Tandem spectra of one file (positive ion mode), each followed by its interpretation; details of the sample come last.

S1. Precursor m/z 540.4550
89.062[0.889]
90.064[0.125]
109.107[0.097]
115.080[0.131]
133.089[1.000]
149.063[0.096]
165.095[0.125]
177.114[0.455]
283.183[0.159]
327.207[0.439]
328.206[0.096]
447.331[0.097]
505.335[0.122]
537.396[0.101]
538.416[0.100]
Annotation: Best ion formula, uncertain: C28H62NO8+. A better scan would help confirm this. Much of the strong signal is not assigned to this ion. Eluted at 480 s.

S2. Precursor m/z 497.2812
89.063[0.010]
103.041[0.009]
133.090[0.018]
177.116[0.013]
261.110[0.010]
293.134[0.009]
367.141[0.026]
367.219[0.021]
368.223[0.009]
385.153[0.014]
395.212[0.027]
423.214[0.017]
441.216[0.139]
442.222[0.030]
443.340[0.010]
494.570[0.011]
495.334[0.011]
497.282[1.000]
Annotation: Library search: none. Formula: undetermined. Mass differences fit C4H8 to 441.216. Eluted at 463 s.

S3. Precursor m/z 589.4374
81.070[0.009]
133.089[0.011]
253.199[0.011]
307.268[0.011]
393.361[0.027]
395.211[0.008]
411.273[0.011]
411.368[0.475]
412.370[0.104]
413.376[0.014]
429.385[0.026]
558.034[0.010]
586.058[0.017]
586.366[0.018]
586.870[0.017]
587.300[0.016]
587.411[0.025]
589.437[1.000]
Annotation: Best ion formula, uncertain: C30H62NaO9+. This ion alone may not settle the call. Eluted at 486 s.

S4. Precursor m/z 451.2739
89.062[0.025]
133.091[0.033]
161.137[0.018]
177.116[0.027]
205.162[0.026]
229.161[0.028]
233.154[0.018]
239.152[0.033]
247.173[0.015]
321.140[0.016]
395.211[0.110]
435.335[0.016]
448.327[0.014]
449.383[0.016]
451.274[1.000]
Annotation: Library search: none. Formula: undetermined. Mass differences fit C4H8 to 395.211. Small ions: 89.062 C4H9O2+. Possible markers: 89.062 (polyethylene glycol unit). Eluted at 473 s.

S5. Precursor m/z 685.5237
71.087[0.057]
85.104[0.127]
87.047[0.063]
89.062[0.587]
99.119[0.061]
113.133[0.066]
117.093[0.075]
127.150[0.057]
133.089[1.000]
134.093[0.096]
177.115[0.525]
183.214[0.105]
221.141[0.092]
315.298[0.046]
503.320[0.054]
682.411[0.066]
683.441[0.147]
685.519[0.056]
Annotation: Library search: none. Formula: undetermined. Small ions: 117.093 C6H13O2+, 113.133 C8H17+, 99.119 C7H15+. Eluted at 440 s.

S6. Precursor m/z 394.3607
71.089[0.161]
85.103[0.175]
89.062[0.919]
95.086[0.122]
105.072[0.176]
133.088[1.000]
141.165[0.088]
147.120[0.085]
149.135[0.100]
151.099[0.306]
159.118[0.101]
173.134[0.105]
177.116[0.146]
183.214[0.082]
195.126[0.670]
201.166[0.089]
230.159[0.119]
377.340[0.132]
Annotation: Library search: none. Formula: undetermined. Small ions: 141.165 C10H21+, 95.086 C7H11+, 85.103 C6H13+. Eluted at 456 s.

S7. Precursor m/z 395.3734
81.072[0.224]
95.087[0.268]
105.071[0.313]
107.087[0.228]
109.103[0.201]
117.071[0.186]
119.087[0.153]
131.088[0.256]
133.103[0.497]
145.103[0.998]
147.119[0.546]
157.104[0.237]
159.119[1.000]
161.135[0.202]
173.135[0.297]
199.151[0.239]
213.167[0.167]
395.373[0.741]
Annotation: Best ion formula, uncertain: C29H47+. A better scan would help confirm this. Eluted at 468 s.

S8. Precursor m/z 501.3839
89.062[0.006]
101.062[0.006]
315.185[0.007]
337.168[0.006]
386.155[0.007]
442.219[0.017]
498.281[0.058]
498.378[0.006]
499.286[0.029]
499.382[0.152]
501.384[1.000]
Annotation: Best ion formula, uncertain: C26H54NaO7+. This ion alone may not settle the call. Eluted at 486 s.

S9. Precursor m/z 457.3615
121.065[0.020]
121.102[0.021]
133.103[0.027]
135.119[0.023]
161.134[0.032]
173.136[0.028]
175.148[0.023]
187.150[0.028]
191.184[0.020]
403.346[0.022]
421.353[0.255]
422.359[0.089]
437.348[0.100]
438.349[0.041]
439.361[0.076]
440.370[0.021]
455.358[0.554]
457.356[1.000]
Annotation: Best ion formula, uncertain: C30H47O3+. What was isolated is the M+2 isotope of that ion. Eluted at 484 s.

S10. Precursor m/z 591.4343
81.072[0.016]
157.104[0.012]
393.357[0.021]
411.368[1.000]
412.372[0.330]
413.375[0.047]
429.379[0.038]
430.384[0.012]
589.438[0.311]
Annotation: Best ion formula, uncertain: C35H59O7+. A better scan would help confirm this. Eluted at 479 s.

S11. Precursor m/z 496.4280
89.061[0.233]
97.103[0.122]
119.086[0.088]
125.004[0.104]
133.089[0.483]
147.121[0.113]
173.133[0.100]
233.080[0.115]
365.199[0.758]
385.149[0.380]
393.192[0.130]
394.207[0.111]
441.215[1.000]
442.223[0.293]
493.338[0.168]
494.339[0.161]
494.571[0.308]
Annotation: Best ion formula, uncertain: C26H58NO7+. A better scan would help confirm this. Much of the strong signal is not assigned to this ion. Eluted at 488 s.

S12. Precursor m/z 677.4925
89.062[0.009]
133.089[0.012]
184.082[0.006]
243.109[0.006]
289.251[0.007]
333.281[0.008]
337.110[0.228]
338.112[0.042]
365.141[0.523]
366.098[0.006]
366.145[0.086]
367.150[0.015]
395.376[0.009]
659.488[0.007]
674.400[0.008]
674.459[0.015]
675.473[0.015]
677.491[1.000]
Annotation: Best ion formula, uncertain: C34H70NaO11+. This ion alone may not settle the call. Eluted at 476 s.

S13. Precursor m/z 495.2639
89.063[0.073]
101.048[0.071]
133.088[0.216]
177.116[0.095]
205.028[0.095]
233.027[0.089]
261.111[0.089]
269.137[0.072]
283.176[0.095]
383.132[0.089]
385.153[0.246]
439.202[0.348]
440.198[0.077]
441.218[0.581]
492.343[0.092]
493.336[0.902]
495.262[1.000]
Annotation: Best ion formula, uncertain: C30H40O4P+. A better scan would help confirm this. Eluted at 485 s.

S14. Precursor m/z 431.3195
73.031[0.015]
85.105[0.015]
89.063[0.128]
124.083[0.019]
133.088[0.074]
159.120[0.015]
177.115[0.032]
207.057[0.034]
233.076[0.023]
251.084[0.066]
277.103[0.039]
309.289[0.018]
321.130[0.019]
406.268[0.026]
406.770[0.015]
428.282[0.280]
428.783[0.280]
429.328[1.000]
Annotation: Best ion formula, uncertain: C25H44NaO4+. This ion alone may not settle the call. Much of the strong signal is not assigned to this ion. Eluted at 443 s.

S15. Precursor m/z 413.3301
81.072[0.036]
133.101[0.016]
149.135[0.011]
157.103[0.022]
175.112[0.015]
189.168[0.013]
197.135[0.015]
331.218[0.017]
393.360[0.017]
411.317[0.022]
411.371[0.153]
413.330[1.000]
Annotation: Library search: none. Formula: undetermined. Small ions: 149.135 C11H17+, 81.072 C6H9+. Eluted at 479 s.

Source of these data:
Source: Homo sapiens
MS platform: maXis
Preparation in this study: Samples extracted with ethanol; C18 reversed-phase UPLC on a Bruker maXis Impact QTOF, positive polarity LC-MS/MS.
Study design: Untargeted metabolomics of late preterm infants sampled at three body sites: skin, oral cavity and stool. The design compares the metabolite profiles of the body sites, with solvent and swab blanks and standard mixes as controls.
Method: C18 RP-UPLC maXis Impact positive mode
Clinical group: healthy late preterm infant
Material: feces
Tags: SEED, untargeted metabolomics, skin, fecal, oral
